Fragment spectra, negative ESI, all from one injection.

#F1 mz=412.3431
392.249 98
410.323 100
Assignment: Tentative composition C24H46NO4-. This ion alone may not settle the call. Much of the strong signal is not assigned to this ion. Elutes at 8.8 min.

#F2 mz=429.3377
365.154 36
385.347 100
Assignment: Composition C28H45O3-; not identified further. A better scan would help confirm this. Elutes at 8.8 min.
Assigned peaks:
- 385.347 = C27H45O- (loss of CO2)
Ranked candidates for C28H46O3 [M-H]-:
- 3beta-Hydroxy-5alpha-cholest-7-ene-4alpha-carboxylate, CC(C)CCCC(C)C1CCC2C3=CCC4C(C(=O)O)C(O)CCC4(C)C3CCC21C: 0.22
- CC(C)CCCC(C)C1CCC2C3CCC4CC(=O)CC(C(=O)O)C4(C)C3CCC12C: 0.03
- other: 0.75

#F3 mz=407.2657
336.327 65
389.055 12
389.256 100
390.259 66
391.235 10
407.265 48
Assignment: Tentative composition C20H39O8-. A better scan would help confirm this. Elutes at 8.6 min.

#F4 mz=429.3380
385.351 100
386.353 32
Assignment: Composition C28H45O3-; not identified further. A better scan would help confirm this. Elutes at 8.8 min.

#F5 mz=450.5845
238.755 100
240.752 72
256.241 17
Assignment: Likely inorganic or metal-containing ion. A better scan would help confirm this. Elutes at 8.2 min.

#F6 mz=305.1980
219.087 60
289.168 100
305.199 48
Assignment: Tentative composition C15H29O6-. A better scan would help confirm this. Elutes at 8.2 min.

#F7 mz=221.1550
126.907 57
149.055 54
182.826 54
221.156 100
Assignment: Tentative composition C14H21O2-. Possibly formed in the source. Elutes at 5.5 min.

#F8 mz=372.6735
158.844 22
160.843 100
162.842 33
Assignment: Likely inorganic or metal-containing ion. A better scan would help confirm this. Elutes at 5.3 min.

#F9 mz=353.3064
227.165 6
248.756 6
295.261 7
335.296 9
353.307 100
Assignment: Ion C22H41O3-, likely [M-H]- of C22H42O3; structure open. Elutes at 8.6 min.
Assigned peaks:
- 353.307 = precursor
- 335.296 = C22H39O2- (loss of H2O)
- 227.165 = C13H23O3- (loss of C9H18)
Ranked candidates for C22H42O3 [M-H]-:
- 18-[(2R,3S)-3-ethyloxiran-2-yl]octadecanoic acid, CCC1OC1CCCCCCCCCCCCCCCCCC(=O)O: 0.37
- 12-(3-octyloxiran-2-yl)dodecanoic acid, CCCCCCCCC1OC1CCCCCCCCCCCC(=O)O: 0.06
- 14-oxodocosanoic acid, CCCCCCCCC(=O)CCCCCCCCCCCCC(=O)O: 0.03
- other: 0.54

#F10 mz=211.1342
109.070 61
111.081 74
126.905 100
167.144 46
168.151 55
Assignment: Ion C12H19O3-, likely [M-H]- of C12H20O3; structure open. Much of the strong signal is not assigned to this ion. Elutes at 6.8 min.

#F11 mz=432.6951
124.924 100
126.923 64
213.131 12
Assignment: Likely inorganic or metal-containing ion. A better scan would help confirm this. Elutes at 6.6 min.

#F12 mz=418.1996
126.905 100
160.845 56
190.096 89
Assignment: Composition C22H24N7O2-; not identified further. A better scan would help confirm this. Much of the strong signal is not assigned to this ion. Elutes at 5.4 min.

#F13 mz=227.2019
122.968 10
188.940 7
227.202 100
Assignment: Tentative composition C14H27O2-. Elutes at 8.0 min.

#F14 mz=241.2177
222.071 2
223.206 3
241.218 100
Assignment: Ion C15H29O2-, likely [M-H]- of C15H30O2; structure open. Elutes at 8.5 min.
Assigned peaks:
- 241.218 = precursor
- 223.206 = C15H27O- (loss of H2O)
Ranked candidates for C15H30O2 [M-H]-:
- Pentadecanoic acid, CCCCCCCCCCCCCCC(=O)O: 0.12
- 7,11-dimethyltridecanoic acid, CCC(C)CCCC(C)CCCCCC(=O)O: 0.08
- 8,12-dimethyltridecanoic acid, CC(C)CCCC(C)CCCCCCC(=O)O: 0.07
- other: 0.73

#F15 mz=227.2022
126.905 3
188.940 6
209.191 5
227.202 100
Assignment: Composition C14H27O2-; not identified further. A better scan would help confirm this. Elutes at 8.0 min.

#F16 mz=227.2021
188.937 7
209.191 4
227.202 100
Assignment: Ion C14H27O2-, likely [M-H]- of C14H28O2; structure open. Elutes at 8.0 min.

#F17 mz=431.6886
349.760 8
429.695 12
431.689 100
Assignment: Likely inorganic or metal-containing ion. A better scan would help confirm this. Elutes at 8.5 min.

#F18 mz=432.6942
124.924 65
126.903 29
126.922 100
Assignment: Likely inorganic or metal-containing ion. A better scan would help confirm this. Elutes at 6.6 min.

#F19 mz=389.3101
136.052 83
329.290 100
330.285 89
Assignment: Tentative composition C22H45O3S-. This ion alone may not settle the call. Elutes at 8.5 min.

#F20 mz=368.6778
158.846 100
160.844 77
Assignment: Likely inorganic or metal-containing ion. A better scan would help confirm this. Elutes at 5.3 min.

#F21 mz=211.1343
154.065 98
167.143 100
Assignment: Composition C12H19O3-; not identified further. A better scan would help confirm this. Elutes at 6.8 min.
Assigned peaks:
- 167.143 = C11H19O- (loss of CO2)
- 154.065 = C8H10O3-•

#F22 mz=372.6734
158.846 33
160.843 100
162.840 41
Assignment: Likely inorganic or metal-containing ion. A better scan would help confirm this. Elutes at 5.3 min.

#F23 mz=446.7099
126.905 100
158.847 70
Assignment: Likely inorganic or metal-containing ion. A better scan would help confirm this. Elutes at 6.5 min.

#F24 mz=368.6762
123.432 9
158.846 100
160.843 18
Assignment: Likely inorganic or metal-containing ion. A better scan would help confirm this. Elutes at 5.2 min.

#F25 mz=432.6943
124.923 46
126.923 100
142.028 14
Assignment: Likely inorganic or metal-containing ion. A better scan would help confirm this. Elutes at 6.6 min.

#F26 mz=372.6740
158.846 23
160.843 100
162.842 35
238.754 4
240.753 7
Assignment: Likely inorganic or metal-containing ion. A better scan would help confirm this. Elutes at 5.3 min.

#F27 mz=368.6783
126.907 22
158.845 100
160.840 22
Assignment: Likely inorganic or metal-containing ion. A better scan would help confirm this. Elutes at 5.3 min.

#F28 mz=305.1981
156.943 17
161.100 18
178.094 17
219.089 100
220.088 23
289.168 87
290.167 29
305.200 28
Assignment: Tentative composition C15H29O6-. A better scan would help confirm this. Elutes at 8.6 min.

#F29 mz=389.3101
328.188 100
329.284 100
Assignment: Tentative composition C22H45O3S-. This ion alone may not settle the call. Much of the strong signal is not assigned to this ion. Elutes at 8.5 min.

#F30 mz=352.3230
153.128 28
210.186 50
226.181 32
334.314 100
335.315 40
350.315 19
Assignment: Composition C22H42NO2-; not identified further. A better scan would help confirm this. Elutes at 8.8 min.

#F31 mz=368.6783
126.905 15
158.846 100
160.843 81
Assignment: Likely inorganic or metal-containing ion. A better scan would help confirm this. Elutes at 5.3 min.

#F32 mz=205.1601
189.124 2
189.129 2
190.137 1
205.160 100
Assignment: Ion C14H21O-, likely [M-H]- of C14H22O; structure open. Likely class: Benzene and substituted derivatives. Elutes at 8.3 min.
Assigned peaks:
- 205.160 = precursor
- 190.137 = C13H18O-•
- 189.129 = C13H17O- (loss of CH4)
Ranked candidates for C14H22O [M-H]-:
- 2,4-di-tert-Butylphenol, CC(C)(C)c1ccc(O)c(C(C)(C)C)c1: 0.33
- 2,6-Di-tert-butylphenol, CC(C)(C)c1cccc(C(C)(C)C)c1O: 0.19
- 2,5-Di-tert-butylphenol, CC(C)(C)c1ccc(C(C)(C)C)c(O)c1: 0.16
- 3,5-Di-tert-butylphenol, CC(C)(C)c1cc(O)cc(C(C)(C)C)c1: 0.08
- 3,4-ditert-butylphenol, CC(C)(C)c1ccc(O)cc1C(C)(C)C: 0.04
- other: 0.20

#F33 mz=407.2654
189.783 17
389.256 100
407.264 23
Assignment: Tentative composition C20H39O8-. A better scan would help confirm this. Elutes at 8.2 min.
Assigned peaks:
- 407.264 = precursor
- 389.256 = C20H37O7- (loss of H2O)

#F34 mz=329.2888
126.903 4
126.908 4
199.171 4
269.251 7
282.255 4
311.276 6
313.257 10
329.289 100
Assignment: Tentative composition C20H41OS-. A better scan would help confirm this. Elutes at 8.5 min.

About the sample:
Organism or sample type: Asparagopsis taxiformis
Mass spectrometer: Bruker timsTOF
Sample metadata: time: Fall; material: gametophyte thalli; sampling year: 2022; chromatography: Reversed phase; Phenomenex Kinetex C18 (50 x 2.1mm,1.7um)
Dataset: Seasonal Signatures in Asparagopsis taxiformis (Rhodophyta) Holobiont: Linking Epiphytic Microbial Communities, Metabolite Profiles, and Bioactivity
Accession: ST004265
